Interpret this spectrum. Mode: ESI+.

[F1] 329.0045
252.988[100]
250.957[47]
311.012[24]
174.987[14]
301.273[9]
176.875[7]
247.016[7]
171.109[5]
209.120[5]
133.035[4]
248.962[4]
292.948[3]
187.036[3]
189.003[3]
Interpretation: Likely inorganic or metal-containing ion. A better scan would help confirm this. (p = 0.71). Elutes at 1.6 min.

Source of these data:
Organism or sample type: Homo sapiens
Acquired on: LTQ Orbitrap Velos
Method: lipidomics, positive mode
Treatment: mock infection
Time: 3 hours
Material: Calu-3 2B4 cells
Title: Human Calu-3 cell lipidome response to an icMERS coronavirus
